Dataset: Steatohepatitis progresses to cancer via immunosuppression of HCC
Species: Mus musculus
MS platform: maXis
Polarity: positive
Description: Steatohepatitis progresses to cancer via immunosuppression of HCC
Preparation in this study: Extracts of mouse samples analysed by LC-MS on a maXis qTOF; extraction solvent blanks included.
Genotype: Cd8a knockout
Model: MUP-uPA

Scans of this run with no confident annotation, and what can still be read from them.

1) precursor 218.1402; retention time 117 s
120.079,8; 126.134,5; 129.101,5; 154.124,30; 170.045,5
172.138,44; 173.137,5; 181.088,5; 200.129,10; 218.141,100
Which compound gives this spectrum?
Ion formula probably C10H20NO4+.

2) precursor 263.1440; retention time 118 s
86.096,100 [C5H12N+]; 104.053,11 [C4H10NS+]; 144.081,26 [C10H10N+]; 150.059,18 [C5H12NO2S+]; 159.094,43 [C10H11N2+]
170.068,15; 203.083,10; 245.095,65; 246.095,13; 263.142,67 [precursor]
Identity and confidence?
Ion formula probably C11H23N2O3S+. A better scan would help confirm this. Estimated probability 0.72.

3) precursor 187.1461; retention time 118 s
84.080,25 [C5H10N+]; 86.096,100 [C5H12N+]; 116.072,10 [C5H10NO2+]; 129.105,17; 130.087,34 [C6H12NO2+]
143.072,15; 146.063,29; 147.115,49 [C6H15N2O2+]; 157.103,12; 187.148,85
Identity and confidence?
Likely formula C9H18N2O2 ([M+H]+, ion C9H19N2O2+). Estimated probability 0.82.

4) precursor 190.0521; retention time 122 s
130.127,7; 144.047,37; 152.067,6; 162.057,79 [C9H8NO2+]; 163.054,10
163.112,6; 171.103,6; 173.062,8; 173.081,10; 190.053,100
What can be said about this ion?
Likely formula C10H7NO3 ([M+H]+, ion C10H8NO3+). A better scan would help confirm this. Estimated probability 0.79.
Candidates for C10H7NO3 [M+H]+, with the chance of each: Kynurenic acid, O=C(O)c1cc(=O)c2ccccc2[nH]1 12% | something else 88%

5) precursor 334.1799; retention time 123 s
86.096,74 [C5H12N+]; 120.010,21; 130.068,26; 130.089,26 [C6H12NO2+]; 175.088,48 [C10H11N2O+]
199.181,50; 201.089,42 [C8H13N2O4+]; 221.095,100 [C11H13N2O3+]; 227.179,47; 332.220,50
What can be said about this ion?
Ion formula probably C17H24N3O4+. A better scan would help confirm this. Estimated probability 0.75.

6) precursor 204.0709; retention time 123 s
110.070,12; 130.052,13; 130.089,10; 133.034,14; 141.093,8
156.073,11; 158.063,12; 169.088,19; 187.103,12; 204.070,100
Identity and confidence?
Ion formula probably C8H14NO3S+. A better scan would help confirm this.

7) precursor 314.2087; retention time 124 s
110.072,17 [C5H8N3+]; 116.071,19 [C5H10NO2+]; 156.079,8 [C6H10N3O2+]; 199.145,10 [C10H19N2O2+]; 201.125,9 [C9H17N2O3+]
215.139,7 [C10H19N2O3+]; 227.177,7 [C12H23N2O2+]; 268.204,15 [C14H26N3O2+]; 312.193,29; 314.209,100 [precursor]
Which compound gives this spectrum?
Ion formula probably C15H28N3O4+. A better scan would help confirm this. Estimated probability 0.57.

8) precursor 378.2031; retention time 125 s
86.096,33 [C5H12N+]; 116.073,90 [C5H10NO2+]; 120.081,47 [C8H10N+]; 136.077,86 [C8H10NO+]; 196.061,22 [C9H10NO4+]
235.146,46 [C13H19N2O2+]; 263.140,87 [C14H19N2O3+]; 279.136,31 [C14H19N2O4+]; 360.152,22; 378.202,100 [precursor]
What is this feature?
Ion formula probably C19H28N3O5+. Estimated probability 0.58.
Candidates for C19H27N3O5 [M+H]+, with the chance of each: Val-Tyr-Pro, CC(C)C(N)C(=O)NC(Cc1ccc(O)cc1)C(=O)N1CCCC1C(=O)O 31% | Tyr-Val-Pro, CC(C)C(NC(=O)C(N)Cc1ccc(O)cc1)C(=O)N1CCCC1C(=O)O 8% | something else 61%

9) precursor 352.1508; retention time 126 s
102.059,26; 120.082,60 [C8H10N+]; 141.067,30 [C6H9N2O2+]; 153.093,26 [C9H13O2+]; 159.076,45 [C6H11N2O3+]
166.088,100 [C9H12NO2+]; 187.072,57 [C7H11N2O4+]; 189.088,25 [C7H13N2O4+]; 334.139,44 [C16H20N3O5+]; 352.151,38 [precursor]
What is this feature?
Ion formula probably C16H22N3O6+. Estimated probability 0.56.
Candidates for C16H21N3O6 [M+H]+, with the chance of each: Glu-Gly-Phe, NC(CCC(=O)O)C(=O)NCC(=O)NC(Cc1ccccc1)C(=O)O 18% | Ala-Asp-Phe, CC(N)C(=O)NC(CC(=O)O)C(=O)NC(Cc1ccccc1)C(=O)O 12% | Gly-Glu-Phe, NCC(=O)NC(CCC(=O)O)C(=O)NC(Cc1ccccc1)C(=O)O 6% | Asp-Ala-Phe, CC(NC(=O)C(N)CC(=O)O)C(=O)NC(Cc1ccccc1)C(=O)O 5% | something else 59%

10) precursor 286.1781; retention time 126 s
84.079,44; 86.096,68 [C5H12N+]; 116.072,93 [C5H10NO2+]; 127.086,38 [C6H11N2O+]; 129.102,45 [C6H13N2O+]
154.086,32 [C8H12NO2+]; 155.083,35 [C7H11N2O2+]; 219.122,39; 257.252,78; 286.175,100 [precursor]
What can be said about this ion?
Likely formula C13H23N3O4 ([M+H]+, ion C13H24N3O4+). A better scan would help confirm this. Estimated probability 0.74.

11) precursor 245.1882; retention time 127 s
85.030,5 [C4H5O2+]; 86.096,100 [C5H12N+]; 87.101,5; 98.060,6 [C5H8NO+]; 132.103,5 [C6H14NO2+]
199.183,6 [C11H23N2O+]; 210.148,5 [C12H20NO2+]; 211.146,5 [C11H19N2O2+]; 228.164,8; 245.189,91 [precursor]
Which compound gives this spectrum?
Likely formula C12H24N2O3 ([M+H]+, ion C12H25N2O3+). Likely class: Carboxylic acids and derivatives. Estimated probability 0.82.
Candidates for C12H24N2O3 [M+H]+, with the chance of each: Leucylleucine, CC(C)CC(N)C(=O)NC(CC(C)C)C(=O)O 10% | H-Leu-Ile-OH, CCC(C)C(NC(=O)C(N)CC(C)C)C(=O)O 8% | H-Ile-Leu-OH, CCC(C)C(N)C(=O)NC(CC(C)C)C(=O)O 4% | something else 78%

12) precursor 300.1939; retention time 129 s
84.081,9 [C5H10N+]; 86.097,34 [C5H12N+]; 116.072,100 [C5H10NO2+]; 136.073,9 [C3H10N3O3+]; 157.136,20 [C8H17N2O+]
185.131,21 [C9H17N2O2+]; 227.176,7 [C12H23N2O2+]; 283.264,8; 284.095,8; 300.194,18 [precursor]
Identity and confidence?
Ion formula probably C14H26N3O4+. A better scan would help confirm this. Estimated probability 0.71.
Candidates for C14H25N3O4 [M+H]+, with the chance of each: Leu-Ala-Pro, CC(C)CC(N)C(=O)NC(C)C(=O)N1CCCC1C(=O)O 12% | Ala-Leu-Pro, CC(C)CC(NC(=O)C(C)N)C(=O)N1CCCC1C(=O)O 9% | Ile-Ala-Pro, CCC(C)C(N)C(=O)NC(C)C(=O)N1CCCC1C(=O)O 8% | Ala-Ile-Pro, CCC(C)C(NC(=O)C(C)N)C(=O)N1CCCC1C(=O)O 6% | something else 65%

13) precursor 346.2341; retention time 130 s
86.096,100 [C5H12N+]; 186.126,40 [C8H16N3O2+]; 199.182,57 [C11H23N2O+]; 200.143,51; 201.125,26 [C9H17N2O3+]
214.124,21 [C14H16NO+]; 227.177,43 [C12H23N2O2+]; 228.177,26; 248.191,25; 344.179,23
Which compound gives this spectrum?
Likely formula C16H31N3O5 ([M+H]+, ion C16H32N3O5+). A better scan would help confirm this. Estimated probability 0.85.

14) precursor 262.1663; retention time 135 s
86.097,23 [C5H12N+]; 104.053,21; 116.071,33 [C5H10NO2+]; 120.081,58 [C8H10N+]; 157.076,23
175.087,23; 184.136,34 [C10H18NO2+]; 189.035,20; 243.081,69; 262.167,100 [precursor]
Identity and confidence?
Likely formula C12H23NO5 ([M+H]+, ion C12H24NO5+). A better scan would help confirm this. Estimated probability 0.87.

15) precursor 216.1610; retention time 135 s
120.085,8; 147.122,4; 152.146,7 [C10H18N+]; 170.058,4; 180.138,10 [C11H18NO+]
191.956,4; 198.149,34 [C11H20NO2+]; 200.137,5; 204.129,5; 216.162,100 [precursor]
What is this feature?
Ion formula probably C11H22NO3+. Estimated probability 0.79.

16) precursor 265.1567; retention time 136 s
76.040,2 [C2H6NO2+]; 120.082,15 [C8H10N+]; 121.085,4; 130.067,2 [C9H8N+]; 157.079,4
158.077,3; 166.088,41 [C9H12NO2+]; 167.096,2; 219.153,3 [C13H19N2O+]; 265.157,100 [precursor]
What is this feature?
Ion formula probably C14H21N2O3+. Estimated probability 0.58.
Candidates for C14H20N2O3 [M+H]+, with the chance of each: 2-(5-aminopentanoylamino)-3-phenylpropanoic acid, NCCCCC(=O)NC(Cc1ccccc1)C(=O)O 38% | something else 62%

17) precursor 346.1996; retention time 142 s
86.096,43 [C5H12N+]; 132.103,25 [C6H14NO2+]; 187.106,25; 201.126,100 [C9H17N2O3+]; 204.178,31 [C14H22N+]
215.102,55 [C9H15N2O4+]; 229.122,60 [C10H17N2O4+]; 267.207,91; 268.212,20; 346.197,31 [precursor]
What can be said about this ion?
Ion formula probably C15H28N3O6+. A better scan would help confirm this. Estimated probability 0.73.
Candidates for C15H27N3O6 [M+H]+, with the chance of each: Leu-Asp-Val, CC(C)CC(N)C(=O)NC(CC(=O)O)C(=O)NC(C(=O)O)C(C)C 9% | Ile-Asp-Val, CCC(C)C(N)C(=O)NC(CC(=O)O)C(=O)NC(C(=O)O)C(C)C 5% | Asp-Ile-Val, CCC(C)C(NC(=O)C(N)CC(=O)O)C(=O)NC(C(=O)O)C(C)C 4% | Val-Asp-Ile, CCC(C)C(NC(=O)C(CC(=O)O)NC(=O)C(N)C(C)C)C(=O)O 4% | Asp-Leu-Val, CC(C)CC(NC(=O)C(N)CC(=O)O)C(=O)NC(C(=O)O)C(C)C 3% | something else 75%

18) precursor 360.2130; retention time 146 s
86.098,72 [C5H12N+]; 116.071,86 [C5H10NO2+]; 185.166,35 [C10H21N2O+]; 201.127,39; 228.137,35
229.122,100; 231.175,58; 243.137,90 [C11H19N2O4+]; 358.223,33; 360.215,90 [precursor]
What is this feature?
Likely formula C16H29N3O6 ([M+H]+, ion C16H30N3O6+). A better scan would help confirm this. Estimated probability 0.75.

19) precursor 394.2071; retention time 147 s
86.096,35 [C5H12N+]; 110.073,27 [C5H8N3+]; 116.071,22 [C5H10NO2+]; 166.062,98 [C7H8N3O2+]; 166.090,46
201.127,23; 213.162,45 [C11H21N2O2+]; 279.150,41; 392.220,23; 394.209,100 [precursor]
What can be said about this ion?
Ion formula probably C18H28N5O5+. A better scan would help confirm this. Estimated probability 0.76.

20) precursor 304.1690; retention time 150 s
116.075,53; 132.081,32 [C9H10N+]; 142.067,28 [C10H8N+]; 144.081,35 [C10H10N+]; 159.092,100 [C10H11N2+]
188.070,60 [C11H10NO2+]; 205.100,61 [C11H13N2O2+]; 287.145,56; 302.151,39; 304.165,88 [precursor]
What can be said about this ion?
[M+H]+ of C16H21N3O3; a weak lead is Val-trp, CC(C)C(N)C(=O)NC(Cc1c[nH]c2ccccc12)C(=O)O or something close to it. Estimated probability 0.58.
Candidates for C16H21N3O3 [M+H]+, with the chance of each: 2-(2-aminopentanoylamino)-3-(1H-indol-3-yl)propanoic acid, CCCC(N)C(=O)NC(Cc1c[nH]c2ccccc12)C(=O)O 21% | Val-trp, CC(C)C(N)C(=O)NC(Cc1c[nH]c2ccccc12)C(=O)O 8% | tryptophylvaline, CC(C)C(NC(=O)C(N)Cc1c[nH]c2ccccc12)C(=O)O 7% | something else 64%

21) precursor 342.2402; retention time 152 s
86.096,100 [C5H12N+]; 116.072,87 [C5H10NO2+]; 120.081,22 [C8H10N+]; 138.097,23; 197.134,19 [C15H17+]
199.181,79 [C11H23N2O+]; 227.178,36 [C12H23N2O2+]; 229.145,19 [C12H21O4+]; 325.184,19; 342.238,47 [precursor]
Best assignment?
Likely formula C17H31N3O4 ([M+H]+, ion C17H32N3O4+). Estimated probability 0.75.
Candidates for C17H31N3O4 [M+H]+, with the chance of each: Leu-Leu-Pro, CC(C)CC(N)C(=O)NC(CC(C)C)C(=O)N1CCCC1C(=O)O 21% | Ile-Leu-Pro, CCC(C)C(N)C(=O)NC(CC(C)C)C(=O)N1CCCC1C(=O)O 13% | Leu-Ile-Pro, CCC(C)C(NC(=O)C(N)CC(C)C)C(=O)N1CCCC1C(=O)O 13% | Ile-Ile-Pro, CCC(C)C(N)C(=O)NC(C(=O)N1CCCC1C(=O)O)C(C)CC 12% | something else 41%

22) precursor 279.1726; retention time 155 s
86.096,80 [C5H12N+]; 120.014,8; 120.082,91 [C8H10N+]; 122.027,14; 139.113,10 [C9H15O+]
141.128,21 [C9H17O+]; 233.166,11 [C14H21N2O+]; 245.123,13; 262.149,43 [C15H20NO3+]; 279.172,100 [precursor]
Identity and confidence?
Likely formula C15H22N2O3 ([M+H]+, ion C15H23N2O3+). Estimated probability 0.84.
Candidates for C15H22N2O3 [M+H]+, with the chance of each: H-Leu-Phe-OH, CC(C)CC(N)C(=O)NC(Cc1ccccc1)C(=O)O 15% | something else 85%

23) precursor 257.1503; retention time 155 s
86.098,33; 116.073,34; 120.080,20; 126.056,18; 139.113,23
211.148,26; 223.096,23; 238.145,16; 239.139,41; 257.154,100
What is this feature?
The ion is C12H21N2O4+. A better scan would help confirm this.

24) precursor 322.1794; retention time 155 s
86.096,18 [C5H12N+]; 116.069,28; 120.082,52 [C8H10N+]; 129.104,100 [C6H13N2O+]; 136.077,16 [C8H10NO+]
157.099,33 [C7H13N2O2+]; 166.090,57; 320.157,21; 320.197,16; 322.182,42
Identity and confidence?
Ion formula probably C16H24N3O4+. Estimated probability 0.58.

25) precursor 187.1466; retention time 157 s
84.080,46 [C5H10N+]; 86.097,92 [C5H12N+]; 101.108,16 [C5H13N2+]; 129.105,100 [C6H13N2O+]; 132.108,17
140.112,14; 152.148,10; 164.143,19; 170.088,10; 187.146,57 [precursor]
Identity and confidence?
Ion formula probably C9H19N2O2+. A better scan would help confirm this. Estimated probability 0.77.

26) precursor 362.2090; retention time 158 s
86.097,10 [C5H12N+]; 116.071,26 [C5H10NO2+]; 120.082,35 [C8H10N+]; 201.130,12 [C14H17O+]; 229.123,13 [C15H17O2+]
247.146,82 [C14H19N2O2+]; 263.142,38 [C14H19N2O3+]; 360.199,10; 360.240,9; 362.210,100 [precursor]
Annotation?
[M+H]+ of C19H27N3O4; a weak lead is Val-Phe-Pro, CC(C)C(N)C(=O)NC(Cc1ccccc1)C(=O)N1CCCC1C(=O)O or something close to it. Estimated probability 0.51.

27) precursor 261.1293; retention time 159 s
86.097,19 [C5H12N+]; 102.037,17 [C4H8NS+]; 120.012,13 [C3H6NO2S+]; 122.027,31 [C3H8NO2S+]; 132.102,16 [C6H14NO2+]
139.112,19 [C9H15O+]; 207.100,19; 209.090,17; 215.121,20 [C10H19N2OS+]; 261.128,100 [precursor]
What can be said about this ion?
Ion formula probably C11H21N2O3S+. A better scan would help confirm this. Estimated probability 0.65.

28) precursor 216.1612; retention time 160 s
84.044,8 [C4H6NO+]; 145.104,9; 152.146,22 [C10H18N+]; 180.144,25; 182.053,11
183.121,8; 192.132,15; 197.130,9; 198.151,57 [C11H20NO2+]; 216.160,100 [precursor]
Identity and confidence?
Ion formula probably C11H22NO3+. Estimated probability 0.82.

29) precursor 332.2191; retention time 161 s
86.096,67 [C5H12N+]; 171.150,50 [C9H19N2O+]; 173.131,97 [C8H17N2O2+]; 185.166,18 [C10H21N2O+]; 199.146,26 [C10H19N2O2+]
201.126,100 [C9H17N2O3+]; 211.133,31; 221.096,24; 330.238,20; 332.219,23 [precursor]
Annotation?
Ion formula probably C15H30N3O5+. A better scan would help confirm this. Estimated probability 0.72.
Candidates for C15H29N3O5 [M+H]+, with the chance of each: Ser-Ile-Ile, CCC(C)C(NC(=O)C(NC(=O)C(N)CO)C(C)CC)C(=O)O 9% | Ser-Ile-Leu, CCC(C)C(NC(=O)C(N)CO)C(=O)NC(CC(C)C)C(=O)O 7% | Ser-Leu-Leu, CC(C)CC(NC(=O)C(CC(C)C)NC(=O)C(N)CO)C(=O)O 7% | Ser-Leu-Ile, CCC(C)C(NC(=O)C(CC(C)C)NC(=O)C(N)CO)C(=O)O 5% | Thr-Val-Leu, CC(C)CC(NC(=O)C(NC(=O)C(N)C(C)O)C(C)C)C(=O)O 4% | something else 68%

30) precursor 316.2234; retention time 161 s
86.095,81; 109.102,17 [C8H13+]; 116.071,13 [C5H10NO2+]; 120.082,13 [C8H10N+]; 132.105,11
139.116,13; 157.136,100 [C8H17N2O+]; 158.140,11; 185.132,80 [C14H17+]; 205.097,13
What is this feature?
Ion formula probably C15H30N3O4+. A better scan would help confirm this. Estimated probability 0.73.
Candidates for C15H29N3O4 [M+H]+, with the chance of each: Leu-Ala-Leu, CC(C)CC(N)C(=O)NC(C)C(=O)NC(CC(C)C)C(=O)O 10% | Ala-Ile-Ile, CCC(C)C(NC(=O)C(NC(=O)C(C)N)C(C)CC)C(=O)O 5% | Ala-Leu-Leu, CC(C)CC(NC(=O)C(CC(C)C)NC(=O)C(C)N)C(=O)O 3% | Ala-Ile-Leu, CCC(C)C(NC(=O)C(C)N)C(=O)NC(CC(C)C)C(=O)O 3% | Ala-Leu-Ile, CCC(C)C(NC(=O)C(CC(C)C)NC(=O)C(C)N)C(=O)O 3% | something else 76%

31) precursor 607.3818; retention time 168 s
169.135,37 [C9H17N2O+]; 197.130,50 [C10H17N2O2+]; 199.147,13 [C10H19N2O2+]; 213.125,90 [C10H17N2O3+]; 214.128,14
296.200,49; 297.200,11 [C19H25N2O+]; 367.270,13; 395.264,20; 607.381,100 [precursor]
Annotation?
[M+H]+ of C30H50N6O7; a weak lead is CC(C)C(NC(=O)C1CCCN1)C(=O)NC(C(=O)NC(C(=O)N1CCCC1C(=O)N1CCCC1C(=O)O)C(C)C)C(C)C or something close to it. Estimated probability 0.59.
Candidates for C30H50N6O7 [M+H]+, with the chance of each: CC(C)C(NC(=O)C1CCCN1)C(=O)NC(C(=O)NC(C(=O)N1CCCC1C(=O)N1CCCC1C(=O)O)C(C)C)C(C)C 59% | CC(C)C(N)C(=O)N1CCCC1C(=O)NC(C(=O)NC(C(=O)N1CCCC1C(=O)N1CCCC1C(=O)O)C(C)C)C(C)C (in silico) 4% | something else 37%

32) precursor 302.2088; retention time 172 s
76.023,17; 86.097,49 [C5H12N+]; 132.102,29 [C6H14NO2+]; 143.120,100 [C7H15N2O+]; 171.117,39 [C13H15+]
193.142,14; 265.146,31; 300.211,26; 300.704,19; 302.208,31 [precursor]
What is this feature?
Ion formula probably C14H28N3O4+. A better scan would help confirm this. Estimated probability 0.69.
Candidates for C14H27N3O4 [M+H]+, with the chance of each: Gly-Leu-Leu, CC(C)CC(NC(=O)C(CC(C)C)NC(=O)CN)C(=O)O 13% | Gly-Ile-Leu, CCC(C)C(NC(=O)CN)C(=O)NC(CC(C)C)C(=O)O 7% | Gly-Leu-Ile, CCC(C)C(NC(=O)C(CC(C)C)NC(=O)CN)C(=O)O 5% | Gly-Ile-Ile, CCC(C)C(NC(=O)C(NC(=O)CN)C(C)CC)C(=O)O 4% | CC(C)CC(N)C(=O)NCC(=O)NC(CC(C)C)C(=O)O 4% | something else 67%

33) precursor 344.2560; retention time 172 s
86.096,100 [C5H12N+]; 185.166,80 [C10H21N2O+]; 199.181,39 [C11H23N2O+]; 213.162,94 [C11H21N2O2+]; 227.178,58 [C12H23N2O2+]
228.180,22; 229.154,40 [C11H21N2O3+]; 231.173,30 [C11H23N2O3+]; 245.185,26 [C12H25N2O3+]; 344.255,53 [precursor]
Best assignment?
Ion formula probably C17H34N3O4+. A better scan would help confirm this. Estimated probability 0.76.
Candidates for C17H33N3O4 [M+H]+, with the chance of each: Val-Ile-Ile, CCC(C)C(NC(=O)C(NC(=O)C(N)C(C)C)C(C)CC)C(=O)O 22% | Val-Ile-Leu, CCC(C)C(NC(=O)C(N)C(C)C)C(=O)NC(CC(C)C)C(=O)O 4% | Ile-Val-Ile, CCC(C)C(N)C(=O)NC(C(=O)NC(C(=O)O)C(C)CC)C(C)C 3% | Ile-Val-Leu, CCC(C)C(N)C(=O)NC(C(=O)NC(CC(C)C)C(=O)O)C(C)C 3% | Leu-Val-Ile, CCC(C)C(NC(=O)C(NC(=O)C(N)CC(C)C)C(C)C)C(=O)O 3% | something else 65%

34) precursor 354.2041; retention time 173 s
98.060,44 [C5H8NO+]; 116.070,100 [C5H10NO2+]; 120.082,15 [C8H10N+]; 126.056,51 [C6H8NO2+]; 151.113,12 [C10H15O+]
211.144,67 [C11H19N2O2+]; 239.141,42 [C12H19N2O3+]; 351.684,13; 352.192,26; 354.203,15 [precursor]
Which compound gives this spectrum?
Likely formula C17H27N3O5 ([M+H]+, ion C17H28N3O5+). A better scan would help confirm this. Estimated probability 0.74.
